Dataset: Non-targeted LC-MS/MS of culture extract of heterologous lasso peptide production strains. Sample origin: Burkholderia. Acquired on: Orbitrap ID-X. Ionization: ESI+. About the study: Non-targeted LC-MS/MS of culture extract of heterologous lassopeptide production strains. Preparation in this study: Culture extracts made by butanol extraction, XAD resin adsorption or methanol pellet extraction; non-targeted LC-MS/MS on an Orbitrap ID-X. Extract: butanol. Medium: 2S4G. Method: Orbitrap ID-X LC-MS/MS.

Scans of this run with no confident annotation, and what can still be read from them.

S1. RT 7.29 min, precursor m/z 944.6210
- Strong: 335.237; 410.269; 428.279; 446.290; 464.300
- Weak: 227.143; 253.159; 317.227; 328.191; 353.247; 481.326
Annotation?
Tentatively 7-oxo-glycodeoxycholate, CC(CCC(=O)NCC(=O)O)C1CCC2C3C(=O)CC4CC(O)CCC4(C)C3CC(O)C12C (C26H41NO6, [2M+NH4]+). Another ion of the same compound would help confirm this.
Fragment ions: 227.143: C16H19O+; 253.159: C18H21O+; 317.227: C24H29+; 328.191: C20H26NO3+; 335.237: C24H31O+; 353.247: C24H33O2+; 410.269: C26H36NO3+; 428.279: C26H38NO4+; 446.290: C26H40NO5+; 464.300: C26H42NO6+; 481.326: C26H45N2O6+

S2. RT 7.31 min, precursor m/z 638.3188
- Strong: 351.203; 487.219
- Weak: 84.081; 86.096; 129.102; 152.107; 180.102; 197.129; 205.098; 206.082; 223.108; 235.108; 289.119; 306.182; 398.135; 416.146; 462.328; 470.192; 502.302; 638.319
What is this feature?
Ion C33H44N5O8+, likely [M+H]+ of C33H43N5O8; structure open.
Fragment ions: 84.081: C5H10N+; 86.096: C5H12N+; 152.107: C9H14NO+; 180.102: C10H14NO2+; 197.129: C10H17N2O2+; 206.082: C11H12NO3+; 223.108: C11H15N2O3+; 235.108: C12H15N2O3+; 289.119: C15H17N2O4+; 306.182: C16H24N3O3+; 398.135: C20H20N3O6+; 470.192: C24H28N3O7+ loss of C9H16N2O; 487.219: C24H31N4O7+ loss of C9H13NO; 638.319: precursor

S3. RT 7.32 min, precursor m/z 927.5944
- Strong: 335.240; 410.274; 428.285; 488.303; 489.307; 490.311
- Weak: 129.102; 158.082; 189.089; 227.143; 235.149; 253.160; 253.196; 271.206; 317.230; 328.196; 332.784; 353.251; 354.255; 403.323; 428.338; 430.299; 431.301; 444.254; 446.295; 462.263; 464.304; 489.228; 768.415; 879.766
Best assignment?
Best ion formula, uncertain: C52H83N2O12+.
Fragment ions: 158.082: C7H12NO3+; 227.143: C16H19O+; 235.149: C18H19+; 253.196: C19H25+; 271.206: C19H27O+; 328.196: C13H30NO8+; 410.274: C19H40NO8+; 428.285: C19H42NO9+; 428.338: C24H46NO5+; 430.299: C29H38N2O+•; 431.301: C23H43O7+; 444.254: C29H34NO3+; 446.295: C34H38+•; 462.263: C29H36NO4+; 464.304: C29H40N2O3+•; 488.303: C28H42NO6+; 489.228: C30H33O6+; 489.307: C25H45O9+; 490.311: C35H40NO+

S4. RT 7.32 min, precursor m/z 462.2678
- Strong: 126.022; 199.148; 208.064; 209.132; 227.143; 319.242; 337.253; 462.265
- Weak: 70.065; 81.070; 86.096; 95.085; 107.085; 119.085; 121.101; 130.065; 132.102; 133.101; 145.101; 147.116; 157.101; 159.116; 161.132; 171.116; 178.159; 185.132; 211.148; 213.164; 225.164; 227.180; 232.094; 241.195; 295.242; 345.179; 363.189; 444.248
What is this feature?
Best ion formula, uncertain: C26H40NO4S+.
Fragment ions: 70.065: C4H8N+; 81.070: C6H9+; 86.096: C5H12N+; 95.085: C7H11+; 107.085: C8H11+; 119.085: C9H11+; 121.101: C9H13+; 126.022: C2H8NO3S+; 130.065: C9H8N+; 132.102: C6H14NO2+; 133.101: C10H13+; 145.101: C11H13+; 147.116: C11H15+; 157.101: C12H13+; 159.116: C12H15+; 161.132: C12H17+; 171.116: C13H15+; 178.159: C12H20N+; 185.132: C14H17+; 199.148: C15H19+; 208.064: C7H14NO4S+; 209.132: C16H17+; 211.148: C16H19+; 213.164: C16H21+; 225.164: C17H21+; 227.143: C16H19O+; 227.180: C17H23+; 241.195: C18H25+; 295.242: C22H31+ loss of C4H9NO4S; 319.242: C24H31+ loss of C2H9NO4S; 337.253: C24H33O+ loss of C2H7NO3S; 462.265: precursor

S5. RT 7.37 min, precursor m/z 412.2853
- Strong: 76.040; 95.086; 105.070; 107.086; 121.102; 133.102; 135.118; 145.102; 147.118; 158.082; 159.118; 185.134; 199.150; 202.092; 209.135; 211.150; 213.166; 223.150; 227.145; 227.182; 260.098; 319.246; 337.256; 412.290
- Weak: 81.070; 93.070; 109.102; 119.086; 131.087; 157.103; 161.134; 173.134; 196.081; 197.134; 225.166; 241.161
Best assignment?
Ion formula C26H38NO3+; adduct and structure open. Another ion of the same compound would help confirm this.

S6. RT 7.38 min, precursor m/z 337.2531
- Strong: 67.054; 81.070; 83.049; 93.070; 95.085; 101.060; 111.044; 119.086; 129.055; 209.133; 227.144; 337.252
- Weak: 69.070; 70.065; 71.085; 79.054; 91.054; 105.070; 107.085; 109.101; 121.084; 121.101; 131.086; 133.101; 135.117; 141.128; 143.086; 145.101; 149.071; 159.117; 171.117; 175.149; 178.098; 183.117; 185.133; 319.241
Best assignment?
Low-mass fragments fit 171.117 C13H15+, 159.117 C12H15+, 145.101 C11H13+, 143.086 C11H11+, 141.128 C9H17O+, 135.117 C10H15+, 133.101 C10H13+, 131.086 C10H11+, 129.055 C6H9O3+, 121.101 C9H13+, 119.086 C9H11+, 111.044 C6H7O2+, 109.101 C8H13+, 107.085 C8H11+, 105.070 C8H9+, 101.060 C5H9O2+, 95.085 C7H11+, 93.070 C7H9+, 91.054 C7H7+, 83.049 C5H7O+, 81.070 C6H9+, 79.054 C6H7+, 71.085 C5H11+, 70.065 C4H8N+, 69.070 C5H9+, 67.054 C5H7+. Possible markers: 91.054 (benzyl or tropylium).

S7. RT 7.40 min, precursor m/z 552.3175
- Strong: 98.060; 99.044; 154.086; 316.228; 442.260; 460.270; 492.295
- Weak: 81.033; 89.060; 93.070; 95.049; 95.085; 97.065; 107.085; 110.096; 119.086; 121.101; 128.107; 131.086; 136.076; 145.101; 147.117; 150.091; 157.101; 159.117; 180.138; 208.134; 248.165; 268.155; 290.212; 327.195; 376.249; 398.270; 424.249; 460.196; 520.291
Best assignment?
Tentatively COC(=O)CC1CC(C)(O)C(O)C(C=CC(C)=CCC2OC(C)C(NC(=O)C=CC(C)OC(C)=O)CC2C)O1 or a related isomer (C29H45NO9, [M+H]+).
Fragment ions: 81.033: C5H5O+; 89.060: C4H9O2+; 93.070: C7H9+; 95.049: C6H7O+; 95.085: C7H11+; 97.065: C6H9O+; 98.060: C5H8NO+; 99.044: C5H7O2+; 107.085: C8H11+; 110.096: C7H12N+; 119.086: C9H11+; 121.101: C9H13+; 128.107: C7H14NO+; 131.086: C10H11+; 136.076: C8H10NO+; 145.101: C11H13+; 147.117: C11H15+; 150.091: C9H12NO+; 154.086: C8H12NO2+; 157.101: C12H13+; 159.117: C12H15+; 180.138: C11H18NO+; 208.134: C12H18NO2+; 248.165: C15H22NO2+; 268.155: C14H22NO4+; 290.212: C18H28NO2+; 316.228: C20H30NO2+; 327.195: C21H27O3+; 376.249: C22H34NO4+ loss of C7H12O5; 398.270: C25H36NO3+ loss of C4H10O6; 424.249: C26H34NO4+ loss of C3H12O5; 442.260: C26H36NO5+ loss of C3H10O4; 460.270: C26H38NO6+ loss of C3H8O3; 492.295: C27H42NO7+ loss of C2H4O2; 520.291: C28H42NO8+ loss of CH4O

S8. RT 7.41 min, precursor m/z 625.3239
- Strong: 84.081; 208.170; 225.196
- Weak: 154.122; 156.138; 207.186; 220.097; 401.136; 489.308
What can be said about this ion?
Best ion formula, uncertain: C33H45N4O8+.
Fragment ions: 84.081: C5H10N+; 156.138: C9H18NO+; 207.186: C13H23N2+; 208.170: C13H22NO+; 220.097: C12H14NO3+; 225.196: C13H25N2O+; 401.136: C20H21N2O7+; 489.308: C26H41N4O5+ loss of C7H4O3

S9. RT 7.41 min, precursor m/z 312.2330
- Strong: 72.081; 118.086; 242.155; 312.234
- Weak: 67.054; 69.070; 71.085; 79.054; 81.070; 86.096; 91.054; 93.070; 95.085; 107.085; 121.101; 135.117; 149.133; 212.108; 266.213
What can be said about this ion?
Best ion formula, uncertain: C21H30NO+.
Fragment ions: 67.054: C5H7+; 69.070: C5H9+; 71.085: C5H11+; 72.081: C4H10N+; 79.054: C6H7+; 81.070: C6H9+; 86.096: C5H12N+; 93.070: C7H9+; 95.085: C7H11+; 107.085: C8H11+; 149.133: C11H17+ loss of C10H13NO; 242.155: C16H20NO+ loss of C5H10; 312.234: precursor

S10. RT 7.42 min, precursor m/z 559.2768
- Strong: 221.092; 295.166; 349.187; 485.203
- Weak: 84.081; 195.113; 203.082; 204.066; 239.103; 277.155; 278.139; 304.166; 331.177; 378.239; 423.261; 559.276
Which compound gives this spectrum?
Ion C28H39N4O8+, likely [M+H]+ of C28H38N4O8; structure open.
Fragment ions: 84.081: C5H10N+; 195.113: C10H15N2O2+; 204.066: C11H10NO3+; 221.092: C11H13N2O3+; 239.103: C11H15N2O4+; 277.155: C15H21N2O3+; 278.139: C15H20NO4+; 295.166: C15H23N2O4+; 304.166: C16H22N3O3+; 378.239: C20H32N3O4+ loss of C8H7NO4; 423.261: C21H35N4O5+ loss of C7H4O3; 485.203: C24H29N4O7+ loss of C4H10O; 559.276: precursor

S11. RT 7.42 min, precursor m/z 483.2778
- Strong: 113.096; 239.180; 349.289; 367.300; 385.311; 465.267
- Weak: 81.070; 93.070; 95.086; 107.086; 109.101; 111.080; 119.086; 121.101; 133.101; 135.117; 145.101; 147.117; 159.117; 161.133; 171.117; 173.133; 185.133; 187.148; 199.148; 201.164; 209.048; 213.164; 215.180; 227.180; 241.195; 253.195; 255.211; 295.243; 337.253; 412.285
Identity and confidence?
Ion C26H43O6S+, likely [M+H-2H2O]+ of C26H46O8S; structure open. Class: Steroids and steroid derivatives.
Candidates for C26H46O8S [M+H-2H2O]+, with the chance of each: 0.14 CC(CCC(CCO)OS(=O)(=O)O)C1CCC2C3C(O)CC4CC(O)CCC4(C)C3CC(O)C12C; 0.11 CC(CCC(O)CCOS(=O)(=O)O)C1CCC2C3C(O)CC4CC(O)CCC4(C)C3CC(O)C12C (in silico); 0.75 something else
Fragment ions: 81.070: C6H9+; 93.070: C7H9+; 95.086: C7H11+; 107.086: C8H11+; 109.101: C8H13+; 111.080: C7H11O+; 113.096: C7H13O+; 119.086: C9H11+; 121.101: C9H13+; 133.101: C10H13+; 135.117: C10H15+; 145.101: C11H13+; 147.117: C11H15+; 159.117: C12H15+; 161.133: C12H17+; 171.117: C13H15+; 173.133: C13H17+; 185.133: C14H17+; 187.148: C14H19+; 199.148: C15H19+; 201.164: C15H21+; 209.048: C7H13O5S+; 213.164: C16H21+; 215.180: C16H23+; 227.180: C17H23+; 239.180: C18H23+; 241.195: C18H25+; 253.195: C19H25+; 255.211: C19H27+; 295.243: C22H31+ loss of C4H12O6S; 337.253: C24H33O+ loss of C2H10O5S; 385.311: C26H41O2+ loss of H2O4S; 465.267: C26H41O5S+ loss of H2O

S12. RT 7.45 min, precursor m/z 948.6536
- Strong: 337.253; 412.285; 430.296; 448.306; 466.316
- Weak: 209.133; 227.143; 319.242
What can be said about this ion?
Tentatively glycocholic acid, CC(CCC(=O)NCC(=O)O)C1CCC2C3C(O)CC4CC(O)CCC4(C)C3CC(O)C12C (C26H43NO6, [2M+NH4]+). Class: Steroids and steroid derivatives. Another ion of the same compound would help confirm this.
Fragment ions: 319.242: C24H31+; 337.253: C24H33O+; 412.285: C26H38NO3+; 430.296: C26H40NO4+; 448.306: C26H42NO5+; 466.316: C26H44NO6+

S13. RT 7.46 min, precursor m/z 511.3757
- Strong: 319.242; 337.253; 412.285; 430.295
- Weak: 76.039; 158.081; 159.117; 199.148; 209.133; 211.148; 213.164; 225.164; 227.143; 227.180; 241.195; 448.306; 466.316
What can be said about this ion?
Ion C28H51N2O6+, likely [M+NH4]+ of C28H47NO6; structure open. Class: Steroids and steroid derivatives.
Candidates for C28H47NO6 [M+NH4]+, with the chance of each: 0.30 CCOC(=O)CNC(=O)CCC(C)C1CCC2C3C(O)CC4CC(O)CCC4(C)C3CC(O)C12C; 0.70 something else
Fragment ions: 76.039: C2H6NO2+; 158.081: C7H12NO3+; 199.148: C15H19+; 209.133: C16H17+; 213.164: C16H21+; 227.143: C16H19O+; 227.180: C17H23+; 241.195: C18H25+; 412.285: C26H38NO3+ loss of C2H13NO3; 430.295: C26H40NO4+ loss of C2H11NO2; 448.306: C26H42NO5+ loss of C2H9NO; 466.316: C26H44NO6+ loss of C2H7N

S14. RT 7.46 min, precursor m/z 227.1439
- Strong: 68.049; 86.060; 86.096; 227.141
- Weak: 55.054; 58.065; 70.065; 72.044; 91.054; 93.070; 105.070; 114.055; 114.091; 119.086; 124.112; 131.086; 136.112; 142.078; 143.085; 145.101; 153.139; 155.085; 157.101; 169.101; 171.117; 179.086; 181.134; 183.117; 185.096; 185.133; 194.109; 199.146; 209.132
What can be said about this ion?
Low-mass fragments fit 171.117 C13H15+, 157.101 C12H13+, 155.085 C12H11+, 153.139 C9H17N2+, 143.085 C11H11+, 119.086 C9H11+.

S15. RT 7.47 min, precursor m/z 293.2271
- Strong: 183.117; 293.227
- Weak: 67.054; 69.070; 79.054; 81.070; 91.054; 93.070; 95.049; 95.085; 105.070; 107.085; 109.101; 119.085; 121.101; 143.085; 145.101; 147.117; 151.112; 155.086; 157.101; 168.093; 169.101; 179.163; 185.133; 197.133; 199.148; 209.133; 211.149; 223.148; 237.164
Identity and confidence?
Tentative formulas, best first: C22H29+ (92% of fragment height). If C22H29+: assigned ions: 211.149 C16H19+, 209.133 C16H17+, 199.148 C15H19+, 197.133 C15H17+, 185.133 C14H17+, 183.117 C14H15+, 169.101 C13H13+, 157.101 C12H13+, 155.086 C12H11+, 143.085 C11H11+, 119.085 C9H11+, 109.101 C8H13+, 107.085 C8H11+, 105.070 C8H9+, 95.085 C7H11+, 93.070 C7H9+, 91.054 C7H7+, 81.070 C6H9+, 79.054 C6H7+, 67.054 C5H7+.

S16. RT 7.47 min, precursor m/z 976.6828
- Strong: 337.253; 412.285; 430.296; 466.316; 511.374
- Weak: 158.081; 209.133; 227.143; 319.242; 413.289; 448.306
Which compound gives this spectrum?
Likely Ala-CA, CC(NC(=O)CCC(C)C1CCC2C3C(O)CC4CC(O)CCC4(C)C3CC(O)C12C)C(=O)O or a close isomer (C27H45NO6, [2M+NH4]+). Another ion of the same compound would help confirm this.
Fragment ions: 319.242: C24H31+; 337.253: C24H33O+; 412.285: C26H38NO3+; 430.296: C26H40NO4+; 448.306: C26H42NO5+; 466.316: C26H44NO6+; 511.374: C28H51N2O6+
